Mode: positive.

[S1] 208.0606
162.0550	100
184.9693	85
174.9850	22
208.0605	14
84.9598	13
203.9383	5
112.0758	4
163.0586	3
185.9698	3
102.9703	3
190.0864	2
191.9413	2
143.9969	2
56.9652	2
The ion is C10H10NO4+. A better scan would help confirm this. Some main peaks are unassigned, so the spectrum may be mixed. RT 1.4 min.

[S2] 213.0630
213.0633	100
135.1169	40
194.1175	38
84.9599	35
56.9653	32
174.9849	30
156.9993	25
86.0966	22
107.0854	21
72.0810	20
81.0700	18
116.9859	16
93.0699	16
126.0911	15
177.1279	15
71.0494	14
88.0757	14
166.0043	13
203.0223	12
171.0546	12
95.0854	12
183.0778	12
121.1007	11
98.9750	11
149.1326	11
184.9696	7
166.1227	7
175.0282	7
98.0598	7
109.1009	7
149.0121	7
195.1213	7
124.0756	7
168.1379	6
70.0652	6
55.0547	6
Small ions: 93.0699 C7H9+, 88.0757 C4H10NO+, 81.0700 C6H9+, 72.0810 C4H10N+, 70.0652 C4H8N+, 55.0547 C4H7+. RT 2.8 min.

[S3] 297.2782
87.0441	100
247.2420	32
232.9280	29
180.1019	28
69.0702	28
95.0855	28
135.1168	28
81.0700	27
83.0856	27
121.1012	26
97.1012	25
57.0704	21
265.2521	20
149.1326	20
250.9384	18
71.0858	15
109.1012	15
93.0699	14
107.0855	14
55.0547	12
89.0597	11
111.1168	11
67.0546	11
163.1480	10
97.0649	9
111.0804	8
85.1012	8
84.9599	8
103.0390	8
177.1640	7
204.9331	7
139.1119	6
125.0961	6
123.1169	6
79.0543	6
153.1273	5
Fragments: 247.2420 C18H31+, 87.0441 C4H7O2+. C19H37O2+; most likely C19H36O2 as [M+H]+. No structure assigned. RT 2.3 min.

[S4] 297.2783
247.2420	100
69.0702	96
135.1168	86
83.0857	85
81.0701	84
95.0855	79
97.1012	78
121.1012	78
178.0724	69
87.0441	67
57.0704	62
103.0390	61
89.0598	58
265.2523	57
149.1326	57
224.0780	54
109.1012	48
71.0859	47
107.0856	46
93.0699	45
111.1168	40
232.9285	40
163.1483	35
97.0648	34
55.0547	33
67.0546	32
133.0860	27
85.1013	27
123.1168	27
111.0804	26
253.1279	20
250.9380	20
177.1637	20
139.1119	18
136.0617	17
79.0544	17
Tentatively the lipid FA 18:1 methyl ester (C19H36O2, [M+H]+). RT 1.0 min.

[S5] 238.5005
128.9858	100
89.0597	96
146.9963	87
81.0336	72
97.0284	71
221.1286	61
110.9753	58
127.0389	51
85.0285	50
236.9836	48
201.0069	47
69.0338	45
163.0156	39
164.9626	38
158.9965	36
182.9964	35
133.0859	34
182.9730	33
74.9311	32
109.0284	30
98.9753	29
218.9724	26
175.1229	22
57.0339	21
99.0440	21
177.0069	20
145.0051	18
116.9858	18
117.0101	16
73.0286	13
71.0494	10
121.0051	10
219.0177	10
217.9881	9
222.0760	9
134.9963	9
No annotation. RT 2.2 min.

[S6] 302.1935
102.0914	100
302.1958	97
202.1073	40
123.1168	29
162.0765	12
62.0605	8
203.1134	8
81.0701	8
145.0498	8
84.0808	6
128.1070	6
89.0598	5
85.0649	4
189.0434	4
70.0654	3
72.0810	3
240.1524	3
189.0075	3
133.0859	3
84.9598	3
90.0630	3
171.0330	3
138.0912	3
Assigned ions: 202.1073 C9H16NO4+, 162.0765 C6H12NO4+, 123.1168 C9H15+, 102.0914 C5H12NO+, 81.0701 C6H9+, 62.0605 C2H8NO+. [M+H]+ of C15H27NO5; a weak lead is CC1(C)CC(OC(=O)CCC(=O)O)CC(C)(C)N1CCO or something close to it. RT 0.6 min.
Candidates for C15H27NO5 [M+H]+, with the chance of each: CC1(C)CC(O)CC(C)(C)N1CCOC(=O)CCC(=O)O 0.30 | CC1(C)CC(OC(=O)CCC(=O)O)CC(C)(C)N1CCO 0.30 | something else 0.40

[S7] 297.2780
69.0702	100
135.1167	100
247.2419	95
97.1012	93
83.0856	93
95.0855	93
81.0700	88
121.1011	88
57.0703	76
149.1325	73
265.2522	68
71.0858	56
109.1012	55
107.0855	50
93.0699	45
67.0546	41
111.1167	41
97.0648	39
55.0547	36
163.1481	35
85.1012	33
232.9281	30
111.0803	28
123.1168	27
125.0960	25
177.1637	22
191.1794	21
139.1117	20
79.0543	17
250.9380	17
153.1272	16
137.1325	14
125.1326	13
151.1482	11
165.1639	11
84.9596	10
Tentatively the lipid FA 18:1 methyl ester (C19H36O2, [M+H]+). RT 0.1 min.

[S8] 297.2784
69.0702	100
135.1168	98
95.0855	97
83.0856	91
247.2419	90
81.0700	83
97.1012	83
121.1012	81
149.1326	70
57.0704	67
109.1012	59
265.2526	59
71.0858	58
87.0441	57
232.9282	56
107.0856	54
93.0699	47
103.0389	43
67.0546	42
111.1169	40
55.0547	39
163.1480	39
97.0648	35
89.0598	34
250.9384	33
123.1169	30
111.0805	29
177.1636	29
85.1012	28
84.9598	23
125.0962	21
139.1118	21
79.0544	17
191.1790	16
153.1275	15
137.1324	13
Tentatively the lipid FA 18:1 methyl ester (C19H36O2, [M+H]+). RT 1.8 min.

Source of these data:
Organism or sample type: Homo sapiens
Acquired on: Q Exactive
Study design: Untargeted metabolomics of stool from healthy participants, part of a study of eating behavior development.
Material: stool
Method: C18 RP-UHPLC, Q Exactive, positive mode
Extract: ethanol-water (9:1)
Clinical group: healthy
Study: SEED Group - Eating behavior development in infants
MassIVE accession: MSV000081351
